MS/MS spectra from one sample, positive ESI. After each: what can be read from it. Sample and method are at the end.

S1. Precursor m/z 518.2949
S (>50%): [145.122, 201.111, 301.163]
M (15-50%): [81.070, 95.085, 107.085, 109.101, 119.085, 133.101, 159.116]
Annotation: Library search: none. Ranked ion formulas (unconfirmed): C25H44NO10+, score 0.84. If right, neutral C25H40O10, [M+NH4]+. Assuming C25H44NO10+: main product ions: 301.163 C15H25O6+, 201.111 C10H17O4+, 145.122 C8H17O2+. Eluted at 11.2 min.

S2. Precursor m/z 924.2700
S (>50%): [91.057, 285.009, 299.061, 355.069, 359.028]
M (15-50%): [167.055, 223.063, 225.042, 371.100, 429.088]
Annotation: Likely siloxane background ion. Estimated probability 0.95. Eluted at 11.2 min.

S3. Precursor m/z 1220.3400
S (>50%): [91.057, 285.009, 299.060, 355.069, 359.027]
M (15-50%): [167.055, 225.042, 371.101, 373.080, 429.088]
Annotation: Likely siloxane background ion. Estimated probability 0.95. Eluted at 11.2 min.

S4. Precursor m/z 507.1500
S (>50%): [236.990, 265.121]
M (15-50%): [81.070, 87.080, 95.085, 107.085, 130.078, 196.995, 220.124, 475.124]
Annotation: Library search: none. Ranked ion formulas (unconfirmed): C25H23N4O8+, score 0.10. Precursor loses CH4O to 475.124. Small ions: 107.085 C8H11+, 95.085 C7H11+, 87.080 C5H11O+, 81.070 C6H9+. Eluted at 11.1 min.

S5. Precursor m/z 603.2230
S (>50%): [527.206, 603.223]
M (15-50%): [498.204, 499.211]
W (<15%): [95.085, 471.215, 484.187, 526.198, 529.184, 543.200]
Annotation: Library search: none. No formula scored well. Small ions: 95.085 C7H11+. Eluted at 11.2 min.

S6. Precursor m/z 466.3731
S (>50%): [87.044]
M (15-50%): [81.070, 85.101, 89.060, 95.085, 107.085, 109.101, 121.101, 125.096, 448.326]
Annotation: Ion C24H52NO7+, likely [M+NH4]+ of C24H48O7; structure open. This scan alone may not settle the call. Estimated probability 0.81. Eluted at 11.1 min.
Structure candidates for C24H48O7 [M+NH4]+, most likely first: CCCCCCCCCCCCOCCOCCOCCOCCOCCOC(C)=O 29% | CCCCCCCCCCCCCCOCCOCCOCCOCCOCC(=O)O 10% | none of these 61%

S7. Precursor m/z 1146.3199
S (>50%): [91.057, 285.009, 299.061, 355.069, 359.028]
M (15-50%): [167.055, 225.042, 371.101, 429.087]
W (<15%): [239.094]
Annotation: Likely siloxane background ion. Estimated probability 0.95. Eluted at 11.2 min.

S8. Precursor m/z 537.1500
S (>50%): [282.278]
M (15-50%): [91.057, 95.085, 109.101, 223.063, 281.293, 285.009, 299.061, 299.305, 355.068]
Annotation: Likely siloxane background ion. This scan alone may not settle the call. Estimated probability 0.93. Eluted at 11.2 min.
